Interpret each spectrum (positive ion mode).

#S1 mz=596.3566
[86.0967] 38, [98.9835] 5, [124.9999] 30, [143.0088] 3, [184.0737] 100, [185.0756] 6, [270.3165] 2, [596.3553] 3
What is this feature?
Probably PC 20:1;O2, C28H54NO10P, as [M+H]+. Confidence 0.77. It comes off at 213 s.

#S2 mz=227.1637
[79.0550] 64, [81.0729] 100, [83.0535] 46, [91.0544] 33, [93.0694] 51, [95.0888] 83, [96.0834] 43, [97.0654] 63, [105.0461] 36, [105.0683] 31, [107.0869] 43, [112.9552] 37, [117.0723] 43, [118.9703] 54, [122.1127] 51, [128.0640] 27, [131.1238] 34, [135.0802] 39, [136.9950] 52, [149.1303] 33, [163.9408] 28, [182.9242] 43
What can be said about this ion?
The ion is C13H23O3+. This scan alone may not settle the call. Much of the strong signal is not assigned to this ion. It comes off at 220 s.

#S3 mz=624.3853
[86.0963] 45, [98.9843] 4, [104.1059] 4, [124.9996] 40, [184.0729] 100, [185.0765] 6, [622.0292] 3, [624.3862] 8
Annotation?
Fragments: 184.0729 C5H15NO4P+, 124.9996 C2H6O4P+, 86.0963 C5H12N+. A weak lead: PC 22:1;O2, C30H58NO10P, [M+H]+. Confidence 0.94. It comes off at 220 s.

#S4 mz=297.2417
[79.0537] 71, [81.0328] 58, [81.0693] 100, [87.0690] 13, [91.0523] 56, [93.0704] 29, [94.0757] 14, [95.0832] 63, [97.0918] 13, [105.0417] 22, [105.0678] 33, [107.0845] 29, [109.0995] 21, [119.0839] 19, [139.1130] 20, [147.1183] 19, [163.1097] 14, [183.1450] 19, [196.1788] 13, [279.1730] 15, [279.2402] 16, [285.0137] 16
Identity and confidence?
Fragments: 93.0704 C7H9+, 81.0693 C6H9+, 81.0328 C5H5O+, 79.0537 C6H7+. Tentative composition C18H33O3+. Much of the strong signal is not assigned to this ion. It comes off at 220 s.

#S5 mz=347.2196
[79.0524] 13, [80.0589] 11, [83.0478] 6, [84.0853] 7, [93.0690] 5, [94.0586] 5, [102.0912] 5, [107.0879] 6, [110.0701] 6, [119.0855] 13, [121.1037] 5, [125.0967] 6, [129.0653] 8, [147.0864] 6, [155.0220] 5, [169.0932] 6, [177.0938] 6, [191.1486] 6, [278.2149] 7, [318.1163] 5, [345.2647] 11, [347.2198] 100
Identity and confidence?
Tentative composition C19H32NaO4+. This ion alone may not settle the call. It comes off at 224 s.

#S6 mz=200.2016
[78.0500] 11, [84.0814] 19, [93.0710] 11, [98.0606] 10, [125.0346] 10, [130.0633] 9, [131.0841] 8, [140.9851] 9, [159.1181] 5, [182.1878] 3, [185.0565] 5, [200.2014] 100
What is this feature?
Tentative composition C12H26NO+. This scan alone may not settle the call. It comes off at 225 s.

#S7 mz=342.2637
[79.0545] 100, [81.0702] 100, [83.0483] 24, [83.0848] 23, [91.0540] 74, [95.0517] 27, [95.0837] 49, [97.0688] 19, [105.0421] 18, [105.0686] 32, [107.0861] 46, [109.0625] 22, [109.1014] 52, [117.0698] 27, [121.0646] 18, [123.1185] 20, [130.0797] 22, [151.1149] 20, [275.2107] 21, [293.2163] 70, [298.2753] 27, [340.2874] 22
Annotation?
Peaks explained: 91.0540 C7H7+, 81.0702 C6H9+, 79.0545 C6H7+. The ion is C19H36NO4+. It comes off at 228 s.

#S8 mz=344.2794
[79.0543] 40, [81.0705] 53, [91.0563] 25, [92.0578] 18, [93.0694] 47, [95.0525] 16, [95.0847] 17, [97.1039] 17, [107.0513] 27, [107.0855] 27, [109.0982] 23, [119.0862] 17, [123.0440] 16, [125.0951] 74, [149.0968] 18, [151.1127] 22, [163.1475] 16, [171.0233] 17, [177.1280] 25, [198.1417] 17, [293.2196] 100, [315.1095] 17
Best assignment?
Fragments: 93.0694 C7H9+, 81.0705 C6H9+. The ion is C19H38NO4+. Much of the strong signal is not assigned to this ion. It comes off at 231 s.

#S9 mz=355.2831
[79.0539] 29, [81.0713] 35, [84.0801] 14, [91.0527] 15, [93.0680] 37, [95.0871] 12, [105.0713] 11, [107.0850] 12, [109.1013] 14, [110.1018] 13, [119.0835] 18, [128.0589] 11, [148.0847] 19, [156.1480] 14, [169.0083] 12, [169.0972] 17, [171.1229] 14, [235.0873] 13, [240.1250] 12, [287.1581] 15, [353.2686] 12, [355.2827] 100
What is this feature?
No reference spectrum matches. No formula scored well. Small ions: 109.1013 C8H13+, 79.0539 C6H7+. It comes off at 234 s.

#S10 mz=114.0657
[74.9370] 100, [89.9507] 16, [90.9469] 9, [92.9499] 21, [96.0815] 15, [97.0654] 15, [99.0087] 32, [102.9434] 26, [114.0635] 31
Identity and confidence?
Tentative composition C4H8N3O+. This ion alone may not settle the call. Much of the strong signal is not assigned to this ion. It comes off at 246 s.

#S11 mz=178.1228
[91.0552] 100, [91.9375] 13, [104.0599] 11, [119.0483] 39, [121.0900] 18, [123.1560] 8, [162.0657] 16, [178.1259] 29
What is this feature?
Tentative composition C11H16NO+. This scan alone may not settle the call. Confidence 0.79. It comes off at 249 s.

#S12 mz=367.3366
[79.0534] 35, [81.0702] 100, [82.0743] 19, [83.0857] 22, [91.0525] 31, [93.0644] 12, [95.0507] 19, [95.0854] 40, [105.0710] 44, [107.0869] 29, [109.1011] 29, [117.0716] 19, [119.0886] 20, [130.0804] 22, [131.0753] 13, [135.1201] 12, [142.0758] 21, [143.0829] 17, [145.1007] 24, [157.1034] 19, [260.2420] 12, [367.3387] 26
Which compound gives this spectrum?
The ion is C27H43+. This scan alone may not settle the call. It comes off at 255 s.

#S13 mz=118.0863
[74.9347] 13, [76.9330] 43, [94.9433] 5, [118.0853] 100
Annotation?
Tentative composition C5H12NO2+. It comes off at 260 s.

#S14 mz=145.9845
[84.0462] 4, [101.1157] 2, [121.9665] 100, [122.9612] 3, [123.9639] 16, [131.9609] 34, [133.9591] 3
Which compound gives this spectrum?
Reads as inorganic or metal-containing ion. Confidence 0.80. It comes off at 341 s.

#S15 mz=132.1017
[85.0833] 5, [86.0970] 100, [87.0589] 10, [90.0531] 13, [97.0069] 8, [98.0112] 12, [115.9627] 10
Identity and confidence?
Ion C6H14NO2+, likely [M+H]+ of C6H13NO2; structure open. Likely class: Carboxylic acids and derivatives. This scan alone may not settle the call. Confidence 0.91. It comes off at 354 s.
Candidates for C6H13NO2 [M+H]+, with the chance of each: Leucine, CC(C)CC(N)C(=O)O (0.42); Isoleucine, CCC(C)C(N)C(=O)O (0.05); other (0.53)

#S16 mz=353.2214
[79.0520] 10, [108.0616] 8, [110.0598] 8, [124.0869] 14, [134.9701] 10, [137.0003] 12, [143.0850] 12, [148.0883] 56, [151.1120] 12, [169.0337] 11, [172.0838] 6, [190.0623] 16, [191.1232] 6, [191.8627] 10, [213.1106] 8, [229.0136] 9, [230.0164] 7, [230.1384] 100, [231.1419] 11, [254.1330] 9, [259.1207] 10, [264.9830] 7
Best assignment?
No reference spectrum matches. No formula scored well. Small ions: 151.1120 C10H15O+, 124.0869 C6H10N3+, 110.0598 C6H8NO+. It comes off at 368 s.

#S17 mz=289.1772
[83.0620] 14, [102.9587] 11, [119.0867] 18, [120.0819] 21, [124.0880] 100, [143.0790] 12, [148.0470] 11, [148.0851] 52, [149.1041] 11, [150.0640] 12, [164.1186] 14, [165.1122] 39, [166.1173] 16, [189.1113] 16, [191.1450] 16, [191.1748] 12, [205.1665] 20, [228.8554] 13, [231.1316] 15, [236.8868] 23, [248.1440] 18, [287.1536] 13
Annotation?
Tentative composition C14H21N6O+. This scan alone may not settle the call. Much of the strong signal is not assigned to this ion. It comes off at 371 s.

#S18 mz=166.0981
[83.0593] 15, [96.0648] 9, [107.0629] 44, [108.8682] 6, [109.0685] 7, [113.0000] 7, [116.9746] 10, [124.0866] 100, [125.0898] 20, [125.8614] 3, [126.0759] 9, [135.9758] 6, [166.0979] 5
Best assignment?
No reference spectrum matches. No formula scored well. Precursor loses C2H2O to 124.0866. Small ions: 124.0866 C6H10N3+. It comes off at 373 s.

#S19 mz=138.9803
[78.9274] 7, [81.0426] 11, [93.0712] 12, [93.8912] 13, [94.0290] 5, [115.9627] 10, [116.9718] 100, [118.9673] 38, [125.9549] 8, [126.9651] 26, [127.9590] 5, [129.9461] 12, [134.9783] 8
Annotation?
Reads as inorganic or metal-containing ion. Confidence 0.80. It comes off at 376 s.

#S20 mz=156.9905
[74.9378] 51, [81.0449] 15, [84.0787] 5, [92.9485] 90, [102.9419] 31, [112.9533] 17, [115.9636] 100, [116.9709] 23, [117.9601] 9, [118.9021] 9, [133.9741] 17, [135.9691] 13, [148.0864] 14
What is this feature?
Reads as inorganic or metal-containing ion. Confidence 0.80. It comes off at 380 s.

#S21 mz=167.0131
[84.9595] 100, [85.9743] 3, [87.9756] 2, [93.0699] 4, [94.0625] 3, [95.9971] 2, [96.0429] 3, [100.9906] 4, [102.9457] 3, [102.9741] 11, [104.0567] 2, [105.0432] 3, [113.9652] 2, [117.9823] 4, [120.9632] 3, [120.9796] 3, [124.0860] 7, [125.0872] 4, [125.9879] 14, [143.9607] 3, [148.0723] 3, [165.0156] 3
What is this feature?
Likely calcium adduct ion: CaC5H7N2O2+. Confidence 0.89. It comes off at 408 s.

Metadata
Organism: Mus musculus
MS platform: maXis
Preparation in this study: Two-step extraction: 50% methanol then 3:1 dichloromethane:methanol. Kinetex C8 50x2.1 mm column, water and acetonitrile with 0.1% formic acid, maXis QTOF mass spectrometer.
Material: heart tissue
Health: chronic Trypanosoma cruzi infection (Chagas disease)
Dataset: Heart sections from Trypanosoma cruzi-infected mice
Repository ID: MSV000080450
